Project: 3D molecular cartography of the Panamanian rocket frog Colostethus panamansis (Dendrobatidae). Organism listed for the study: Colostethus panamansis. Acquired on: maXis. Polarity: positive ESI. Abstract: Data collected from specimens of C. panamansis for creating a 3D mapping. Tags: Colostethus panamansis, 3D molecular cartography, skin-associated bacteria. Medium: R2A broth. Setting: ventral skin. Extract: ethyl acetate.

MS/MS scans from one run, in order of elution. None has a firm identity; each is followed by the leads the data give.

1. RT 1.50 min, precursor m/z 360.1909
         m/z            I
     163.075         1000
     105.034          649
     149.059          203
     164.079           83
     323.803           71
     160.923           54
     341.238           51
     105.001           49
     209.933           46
Candidate ion formulas, none certain: C19H26N3O4+ (69% of fragment height).

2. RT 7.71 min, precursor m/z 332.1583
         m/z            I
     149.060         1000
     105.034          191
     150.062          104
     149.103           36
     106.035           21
Candidate ion formulas, none certain: C17H22N3O4+ (83% of fragment height).

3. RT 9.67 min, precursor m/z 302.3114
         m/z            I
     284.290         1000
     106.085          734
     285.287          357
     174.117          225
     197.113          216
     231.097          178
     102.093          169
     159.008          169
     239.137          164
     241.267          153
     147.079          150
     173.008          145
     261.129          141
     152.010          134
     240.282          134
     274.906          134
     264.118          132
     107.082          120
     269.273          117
By mass alone: 102.093 C5H12NO+.

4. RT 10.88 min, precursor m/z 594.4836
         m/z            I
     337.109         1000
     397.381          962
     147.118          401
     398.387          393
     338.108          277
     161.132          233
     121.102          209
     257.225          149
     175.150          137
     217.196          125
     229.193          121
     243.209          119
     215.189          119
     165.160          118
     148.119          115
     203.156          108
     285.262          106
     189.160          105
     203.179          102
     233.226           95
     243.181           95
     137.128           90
By mass alone: 121.102 C9H13+.

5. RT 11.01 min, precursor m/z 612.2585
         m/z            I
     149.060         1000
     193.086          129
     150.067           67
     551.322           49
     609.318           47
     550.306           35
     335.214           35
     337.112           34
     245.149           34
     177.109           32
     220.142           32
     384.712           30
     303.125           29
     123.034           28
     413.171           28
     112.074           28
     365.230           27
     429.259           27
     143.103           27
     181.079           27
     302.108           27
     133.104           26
Not annotated.

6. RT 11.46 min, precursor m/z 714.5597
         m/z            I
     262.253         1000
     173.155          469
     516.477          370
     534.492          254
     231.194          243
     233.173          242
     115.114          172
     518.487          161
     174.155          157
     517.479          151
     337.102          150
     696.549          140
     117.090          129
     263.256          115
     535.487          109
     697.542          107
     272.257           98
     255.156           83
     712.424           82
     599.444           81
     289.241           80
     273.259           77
Best ion formula, uncertain: C40H76NO9+. This scan alone may not settle the call.
Fragment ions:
  m/z 696.549 C40H74NO8+ loss of H2O
  m/z 535.487 C38H63O+
  m/z 534.492 C34H64NO3+
  m/z 516.477 C34H62NO2+
  m/z 273.259 C20H33+
  m/z 272.257 C16H34NO2+
  m/z 262.253 C18H32N+
  m/z 233.173 C12H25O4+
  m/z 231.194 C13H27O3+
  m/z 173.155 C10H21O2+
  m/z 117.090 C6H13O2+
  m/z 115.114 C7H15O+

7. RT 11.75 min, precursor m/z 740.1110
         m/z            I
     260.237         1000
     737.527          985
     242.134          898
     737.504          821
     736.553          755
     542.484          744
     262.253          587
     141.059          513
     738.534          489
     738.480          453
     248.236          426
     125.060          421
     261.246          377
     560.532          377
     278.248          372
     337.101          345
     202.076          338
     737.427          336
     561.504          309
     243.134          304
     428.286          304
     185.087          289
No annotation.

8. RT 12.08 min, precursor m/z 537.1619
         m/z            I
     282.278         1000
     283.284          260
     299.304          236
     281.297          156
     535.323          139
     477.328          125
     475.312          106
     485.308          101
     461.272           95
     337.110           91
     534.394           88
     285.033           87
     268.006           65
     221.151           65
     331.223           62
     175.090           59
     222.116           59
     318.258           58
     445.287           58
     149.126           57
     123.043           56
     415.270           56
Likely siloxane background ion. This scan alone may not settle the call.

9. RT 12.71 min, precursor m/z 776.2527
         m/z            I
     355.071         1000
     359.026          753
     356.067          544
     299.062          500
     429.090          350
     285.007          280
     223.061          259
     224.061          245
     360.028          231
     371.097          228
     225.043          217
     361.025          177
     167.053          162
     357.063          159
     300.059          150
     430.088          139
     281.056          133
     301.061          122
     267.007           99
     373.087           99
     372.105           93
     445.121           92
Likely siloxane background ion.

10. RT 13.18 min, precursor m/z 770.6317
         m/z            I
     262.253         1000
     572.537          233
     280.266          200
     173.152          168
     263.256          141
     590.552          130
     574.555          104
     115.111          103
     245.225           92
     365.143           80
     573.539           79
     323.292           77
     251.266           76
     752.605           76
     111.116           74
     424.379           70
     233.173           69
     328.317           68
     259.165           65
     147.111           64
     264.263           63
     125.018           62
By mass alone: 147.111 C6H15N2O2+, 111.116 C8H15+.

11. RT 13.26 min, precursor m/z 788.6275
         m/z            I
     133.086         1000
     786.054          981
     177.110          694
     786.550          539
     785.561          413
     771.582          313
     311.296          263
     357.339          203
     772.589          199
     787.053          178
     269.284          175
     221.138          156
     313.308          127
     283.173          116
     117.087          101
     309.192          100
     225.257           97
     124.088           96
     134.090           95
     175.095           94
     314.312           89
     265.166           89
Best ion formula, uncertain: C44H86NO10+. Another ion of the same compound would help confirm this.
Fragment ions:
  m/z 772.589 C43H82NO10+ loss of CH4
  m/z 357.339 C22H45O3+
  m/z 313.308 C20H41O2+
  m/z 311.296 C20H39O2+
  m/z 309.192 C14H29O7+
  m/z 283.173 C12H27O7+
  m/z 269.284 C18H37O+
  m/z 265.166 C12H25O6+
  m/z 225.257 C16H33+
  m/z 175.095 C8H15O4+

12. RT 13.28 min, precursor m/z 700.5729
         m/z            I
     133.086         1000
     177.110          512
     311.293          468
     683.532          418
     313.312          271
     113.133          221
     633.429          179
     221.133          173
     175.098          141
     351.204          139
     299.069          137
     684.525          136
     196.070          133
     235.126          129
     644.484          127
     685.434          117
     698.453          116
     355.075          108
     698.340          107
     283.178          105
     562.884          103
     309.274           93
Best ion formula, uncertain: C40H78NO8+.
Fragment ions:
  m/z 351.204 C16H31O8+
  m/z 313.312 C20H41O2+
  m/z 311.293 C20H39O2+
  m/z 221.133 C17H17+
  m/z 175.098 C8H15O4+
  m/z 113.133 C8H17+

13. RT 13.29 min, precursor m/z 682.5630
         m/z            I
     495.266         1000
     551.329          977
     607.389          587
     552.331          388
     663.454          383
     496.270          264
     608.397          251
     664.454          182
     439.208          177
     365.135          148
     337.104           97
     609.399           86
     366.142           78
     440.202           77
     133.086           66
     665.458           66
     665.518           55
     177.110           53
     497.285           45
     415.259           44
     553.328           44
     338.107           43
Best ion formula, uncertain: C40H76NO7+. Another ion of the same compound would help confirm this. Much of the strong signal is not assigned to this ion.

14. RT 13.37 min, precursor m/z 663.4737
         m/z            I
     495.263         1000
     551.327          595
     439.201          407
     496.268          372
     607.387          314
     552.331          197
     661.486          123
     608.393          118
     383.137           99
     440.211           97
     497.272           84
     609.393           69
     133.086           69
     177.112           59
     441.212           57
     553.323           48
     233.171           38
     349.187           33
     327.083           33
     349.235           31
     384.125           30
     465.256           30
Best ion formula, uncertain: C37H68NaO8+. The call may need more than this one scan. Much of the strong signal is not assigned to this ion.

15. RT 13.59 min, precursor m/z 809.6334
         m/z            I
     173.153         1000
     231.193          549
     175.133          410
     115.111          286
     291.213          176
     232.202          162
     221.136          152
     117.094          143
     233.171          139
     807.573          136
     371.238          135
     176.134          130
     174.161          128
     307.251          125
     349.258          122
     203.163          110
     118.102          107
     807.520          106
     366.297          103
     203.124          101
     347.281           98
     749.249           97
By mass alone: 174.161 C8H20N3O+.

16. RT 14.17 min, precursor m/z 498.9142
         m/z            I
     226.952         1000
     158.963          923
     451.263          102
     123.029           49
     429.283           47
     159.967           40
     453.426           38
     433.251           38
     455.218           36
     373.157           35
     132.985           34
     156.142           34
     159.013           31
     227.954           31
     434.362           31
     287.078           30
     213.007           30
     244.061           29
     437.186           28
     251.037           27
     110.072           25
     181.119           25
Likely inorganic or metal-containing ion.

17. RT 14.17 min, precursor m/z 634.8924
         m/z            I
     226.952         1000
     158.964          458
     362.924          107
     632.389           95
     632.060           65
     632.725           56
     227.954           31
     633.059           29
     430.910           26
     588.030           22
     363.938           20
Likely inorganic or metal-containing ion.

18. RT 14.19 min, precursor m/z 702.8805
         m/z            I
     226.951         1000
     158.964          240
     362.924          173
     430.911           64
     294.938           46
Likely salt cluster ion: C10O10F15Na6+.

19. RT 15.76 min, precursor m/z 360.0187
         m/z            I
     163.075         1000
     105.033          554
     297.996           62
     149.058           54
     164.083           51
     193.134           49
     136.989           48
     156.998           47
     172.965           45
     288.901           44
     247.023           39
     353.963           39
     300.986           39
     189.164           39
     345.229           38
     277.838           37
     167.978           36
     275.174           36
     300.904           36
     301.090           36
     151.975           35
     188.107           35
Candidate ion formulas, none certain: C11H15NNaO7S2+ (67% of fragment height).

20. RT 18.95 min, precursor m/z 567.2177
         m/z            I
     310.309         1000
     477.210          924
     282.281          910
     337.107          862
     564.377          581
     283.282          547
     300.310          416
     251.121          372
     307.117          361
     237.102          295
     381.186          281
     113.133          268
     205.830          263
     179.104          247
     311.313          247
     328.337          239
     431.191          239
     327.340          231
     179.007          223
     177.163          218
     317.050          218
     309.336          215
By mass alone: 113.133 C8H17+.

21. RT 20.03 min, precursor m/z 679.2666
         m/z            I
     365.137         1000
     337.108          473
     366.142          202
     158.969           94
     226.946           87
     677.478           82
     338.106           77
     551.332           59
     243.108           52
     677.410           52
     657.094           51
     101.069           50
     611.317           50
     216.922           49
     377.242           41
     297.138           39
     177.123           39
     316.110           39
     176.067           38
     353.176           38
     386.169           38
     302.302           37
No annotation.

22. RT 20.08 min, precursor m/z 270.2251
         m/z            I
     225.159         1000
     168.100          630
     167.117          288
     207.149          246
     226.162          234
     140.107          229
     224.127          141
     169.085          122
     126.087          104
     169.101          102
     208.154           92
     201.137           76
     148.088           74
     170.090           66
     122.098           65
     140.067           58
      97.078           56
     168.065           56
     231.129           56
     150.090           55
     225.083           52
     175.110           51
By mass alone: 122.098 C8H12N+.

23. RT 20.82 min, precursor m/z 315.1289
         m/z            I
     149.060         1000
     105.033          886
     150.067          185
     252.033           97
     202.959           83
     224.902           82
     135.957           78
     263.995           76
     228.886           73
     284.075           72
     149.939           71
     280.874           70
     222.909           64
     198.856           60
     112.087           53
Candidate ion formulas, none certain: C11H23O10+ (51% of fragment height); C16H19N4OS+ (51% of fragment height).

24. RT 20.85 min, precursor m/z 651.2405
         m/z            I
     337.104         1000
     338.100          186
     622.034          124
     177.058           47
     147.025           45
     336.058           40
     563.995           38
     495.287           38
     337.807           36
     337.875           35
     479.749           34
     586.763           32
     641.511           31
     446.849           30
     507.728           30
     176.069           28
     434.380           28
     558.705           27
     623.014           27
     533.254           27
Candidate ion formulas, none certain: C35H39O12+ (48% of fragment height).
